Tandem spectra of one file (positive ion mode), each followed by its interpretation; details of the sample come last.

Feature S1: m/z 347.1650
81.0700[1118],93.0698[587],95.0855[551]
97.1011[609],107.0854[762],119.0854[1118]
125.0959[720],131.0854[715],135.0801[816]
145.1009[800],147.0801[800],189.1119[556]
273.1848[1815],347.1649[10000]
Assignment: Tentative composition C18H28NaO3S+. Another ion of the same compound would help confirm this. (p = 0.64). It comes off at 406 s.
Fragment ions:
  347.1649 precursor
  273.1848 C18H25O2+ loss of H3NaOS
  147.0801 C10H11O+
  145.1009 C11H13+
  135.0801 C9H11O+
  131.0854 C10H11+
  125.0959 C8H13O+
  119.0854 C9H11+
  107.0854 C8H11+
  97.1011 C7H13+
  95.0855 C7H11+
  93.0698 C7H9+
  81.0700 C6H9+

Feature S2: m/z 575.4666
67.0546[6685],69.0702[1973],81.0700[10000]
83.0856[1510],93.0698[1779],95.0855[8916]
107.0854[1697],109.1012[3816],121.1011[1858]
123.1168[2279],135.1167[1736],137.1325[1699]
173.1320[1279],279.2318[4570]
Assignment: Tentative composition C36H63O5+. (p = 0.86). It comes off at 416 s.
Fragment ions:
  279.2318 C18H31O2+
  173.1320 C13H17+
  137.1325 C10H17+
  135.1167 C10H15+
  123.1168 C9H15+
  109.1012 C8H13+
  107.0854 C8H11+
  95.0855 C7H11+
  93.0698 C7H9+
  83.0856 C6H11+
  81.0700 C6H9+
  69.0702 C5H9+
  67.0546 C5H7+

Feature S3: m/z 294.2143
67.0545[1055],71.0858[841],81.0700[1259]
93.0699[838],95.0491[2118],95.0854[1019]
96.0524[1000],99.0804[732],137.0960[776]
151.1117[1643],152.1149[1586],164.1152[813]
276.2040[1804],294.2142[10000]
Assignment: Composition C18H29O3+; not identified further. What was isolated is the M+1 isotope of that ion. (p = 0.98). It comes off at 407 s.

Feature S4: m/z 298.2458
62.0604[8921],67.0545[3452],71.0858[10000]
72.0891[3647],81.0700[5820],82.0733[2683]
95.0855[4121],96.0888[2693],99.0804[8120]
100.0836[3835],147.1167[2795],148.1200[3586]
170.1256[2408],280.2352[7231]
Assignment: Composition C18H33O3+; not identified further. What was isolated is the M+1 isotope of that ion. (p = 0.98). It comes off at 410 s.

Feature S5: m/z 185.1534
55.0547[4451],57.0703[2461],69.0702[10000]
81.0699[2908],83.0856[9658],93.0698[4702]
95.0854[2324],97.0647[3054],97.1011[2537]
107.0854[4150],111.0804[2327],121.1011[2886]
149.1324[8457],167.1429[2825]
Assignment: [M+H]+ of C11H20O2; probably delta-Undecalactone, CCCCCCC1CCCC(=O)O1 or a near isomer. (p = 0.80). It comes off at 420 s.
Possible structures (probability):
  delta-Undecalactone, CCCCCCC1CCCC(=O)O1 as [M+H]+ 0.25
  11-hydroxyundecanoic acid, O=C(O)CCCCCCCCCCO as [M+H-H2O]+ 0.06
  CCCCCCC1(C)CCC(=O)O1 as [M+H]+ 0.04
  other 0.65
Fragment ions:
  167.1429 C11H19O+ loss of H2O
  149.1324 C11H17+ loss of 2 H2O
  111.0804 C7H11O+ loss of C4H10O
  107.0854 C8H11+ loss of C3H10O2
  97.1011 C7H13+ loss of C4H8O2
  97.0647 C6H9O+ loss of C5H12O
  95.0854 C7H11+ loss of C4H10O2
  93.0698 C7H9+ loss of C4H12O2
  83.0856 C6H11+
  81.0699 C6H9+
  69.0702 C5H9+
  57.0703 C4H9+
  55.0547 C4H7+

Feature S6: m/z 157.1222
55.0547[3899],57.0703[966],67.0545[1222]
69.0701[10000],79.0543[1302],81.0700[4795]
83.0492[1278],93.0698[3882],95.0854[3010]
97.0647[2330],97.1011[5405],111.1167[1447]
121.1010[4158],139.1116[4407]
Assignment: [M+H]+ of C9H16O2; a weak lead is Delta-nonalactone, CCCCC1CCCC(=O)O1 or something close to it. Class: Lactones. (p = 0.50). It comes off at 420 s.
Possible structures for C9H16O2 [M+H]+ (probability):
  Delta-nonalactone, CCCCC1CCCC(=O)O1 0.14
  -Nonanolactone, CCCCCC1CCC(=O)O1 0.14
  3-Methyl-4-octanolide, CCCCC1OC(=O)CC1C 0.05
  4-Hydroxynonenal, CCCCCC(O)C=CC=O 0.03
  other 0.64
Fragment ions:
  139.1116 C9H15O+ loss of H2O
  111.1167 C8H15+ loss of CH2O2
  97.1011 C7H13+ loss of C2H4O2
  97.0647 C6H9O+ loss of C3H8O
  95.0854 C7H11+ loss of C2H6O2
  93.0698 C7H9+ loss of C2H8O2
  83.0492 C5H7O+ loss of C4H10O
  81.0700 C6H9+ loss of C3H8O2
  79.0543 C6H7+ loss of C3H10O2
  69.0701 C5H9+ loss of C4H8O2
  67.0545 C5H7+ loss of C4H10O2
  57.0703 C4H9+
  55.0547 C4H7+

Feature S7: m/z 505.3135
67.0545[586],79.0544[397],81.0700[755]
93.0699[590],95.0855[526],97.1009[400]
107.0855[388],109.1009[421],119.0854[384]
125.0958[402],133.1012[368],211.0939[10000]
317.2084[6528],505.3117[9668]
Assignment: Likely formula C27H46O7 ([M+Na]+, ion C27H46NaO7+). (p = 0.77). It comes off at 409 s.
Fragment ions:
  505.3117 precursor
  317.2084 C18H30NaO3+
  211.0939 C9H16NaO4+
  125.0958 C8H13O+
  109.1009 C8H13+
  97.1009 C7H13+
  95.0855 C7H11+
  93.0699 C7H9+
  81.0700 C6H9+
  67.0545 C5H7+

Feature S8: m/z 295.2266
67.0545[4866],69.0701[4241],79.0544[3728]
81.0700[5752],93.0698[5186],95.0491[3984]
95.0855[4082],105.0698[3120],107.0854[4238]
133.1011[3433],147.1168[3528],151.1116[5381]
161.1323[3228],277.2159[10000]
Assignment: A weak lead: FA 18:3;O, C18H30O3, [M+H]+. (p = 0.56). It comes off at 405 s.
Fragment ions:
  277.2159 C18H29O2+ loss of H2O
  161.1323 C12H17+
  151.1116 C10H15O+
  147.1168 C11H15+
  133.1011 C10H13+
  107.0854 C8H11+
  105.0698 C8H9+
  95.0855 C7H11+
  95.0491 C6H7O+
  93.0698 C7H9+
  81.0700 C6H9+
  79.0544 C6H7+
  69.0701 C5H9+
  67.0545 C5H7+

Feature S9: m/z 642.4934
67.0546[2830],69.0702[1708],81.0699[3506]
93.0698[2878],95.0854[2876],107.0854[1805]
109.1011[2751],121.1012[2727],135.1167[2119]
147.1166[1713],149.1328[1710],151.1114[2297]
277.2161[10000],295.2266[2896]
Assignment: Likely formula C36H64O8 ([M+NH4]+, ion C36H68NO8+). Another ion of the same compound would help confirm this. (p = 0.76). It comes off at 418 s.
Fragment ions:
  295.2266 C18H31O3+
  277.2161 C18H29O2+
  151.1114 C10H15O+
  149.1328 C11H17+
  147.1166 C11H15+
  135.1167 C10H15+
  109.1011 C8H13+
  107.0854 C8H11+
  95.0854 C7H11+
  93.0698 C7H9+
  81.0699 C6H9+
  69.0702 C5H9+
  67.0546 C5H7+

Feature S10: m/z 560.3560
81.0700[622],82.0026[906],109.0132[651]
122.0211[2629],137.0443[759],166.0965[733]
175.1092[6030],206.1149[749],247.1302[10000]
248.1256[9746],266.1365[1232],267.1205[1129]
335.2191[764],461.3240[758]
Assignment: Tentative composition C30H51NNaO7+. Another ion of the same compound would help confirm this. (p = 0.54). It comes off at 410 s.
Fragment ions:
  461.3240 C26H46NaO5+ loss of C4H5NO2
  335.2191 C18H32NaO4+
  267.1205 C12H20NaO5+
  266.1365 C12H21NNaO4+
  248.1256 C12H19NNaO3+
  247.1302 C13H20NaO3+
  206.1149 C10H17NNaO2+
  175.1092 C10H16NaO+
  137.0443 C4H9O5+
  122.0211 C4H5NNaO2+
  109.0132 C2H5O5+
  81.0700 C6H9+

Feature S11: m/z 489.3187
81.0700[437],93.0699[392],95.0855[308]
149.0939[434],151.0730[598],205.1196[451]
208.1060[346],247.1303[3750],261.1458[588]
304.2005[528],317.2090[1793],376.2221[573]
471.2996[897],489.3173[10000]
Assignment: Formula candidates: C27H46NaO6+, score 0.21. Fragments with one fitting formula: 95.0855 C7H11+, 93.0699 C7H9+, 81.0700 C6H9+. It comes off at 408 s.

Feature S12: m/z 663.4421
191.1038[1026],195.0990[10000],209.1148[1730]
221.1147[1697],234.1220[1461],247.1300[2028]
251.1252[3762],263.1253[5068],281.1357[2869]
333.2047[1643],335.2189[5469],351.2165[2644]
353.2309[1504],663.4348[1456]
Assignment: Likely formula C36H64O9 ([M+Na]+, ion C36H64NaO9+). (p = 0.77). It comes off at 417 s.
Fragment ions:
  351.2165 C20H31O5+
  335.2189 C18H32NaO4+
  281.1357 C13H22NaO5+
  263.1253 C13H20NaO4+
  251.1252 C12H20NaO4+
  247.1300 C13H20NaO3+
  221.1147 C11H18NaO3+
  209.1148 C10H18NaO3+
  195.0990 C9H16NaO3+
  191.1038 C10H16NaO2+

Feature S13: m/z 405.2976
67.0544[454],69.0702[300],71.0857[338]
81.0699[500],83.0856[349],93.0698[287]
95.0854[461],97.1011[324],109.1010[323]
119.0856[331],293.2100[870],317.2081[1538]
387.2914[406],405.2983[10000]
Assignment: Tentative composition C23H42NaO4+. Another ion of the same compound would help confirm this. (p = 0.71). It comes off at 414 s.
Fragment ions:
  405.2983 precursor
  317.2081 C18H30NaO3+ loss of C5H12O
  293.2100 C18H29O3+
  119.0856 C9H11+
  109.1010 C8H13+
  97.1011 C7H13+
  95.0854 C7H11+
  93.0698 C7H9+
  83.0856 C6H11+
  81.0699 C6H9+
  71.0857 C5H11+
  69.0702 C5H9+
  67.0544 C5H7+

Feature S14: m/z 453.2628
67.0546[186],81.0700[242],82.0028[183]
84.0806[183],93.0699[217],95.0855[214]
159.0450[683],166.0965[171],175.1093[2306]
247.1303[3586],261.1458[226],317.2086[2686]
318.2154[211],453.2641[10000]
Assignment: Tentative composition C28H37O5+. A better scan would help confirm this. It comes off at 419 s.

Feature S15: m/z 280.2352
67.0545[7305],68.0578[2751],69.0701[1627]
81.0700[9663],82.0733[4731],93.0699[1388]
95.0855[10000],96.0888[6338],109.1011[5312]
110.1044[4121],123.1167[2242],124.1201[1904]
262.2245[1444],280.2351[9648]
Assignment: Composition C18H31O2+; not identified further. Class: Fatty Acyls. What was isolated is the M+1 isotope of that ion. (p = 0.98). It comes off at 409 s.

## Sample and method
Source given for the study: environmental samples
Acquired on: Q Exactive
Study design: Environmental samples from many habitats (soil, sediment, water, plants, animals) contributed to the Earth Microbiome Project were profiled by untargeted LC-MS/MS. The design is a cross-habitat survey without a single intervention; blanks and QC mixes are included.
Method: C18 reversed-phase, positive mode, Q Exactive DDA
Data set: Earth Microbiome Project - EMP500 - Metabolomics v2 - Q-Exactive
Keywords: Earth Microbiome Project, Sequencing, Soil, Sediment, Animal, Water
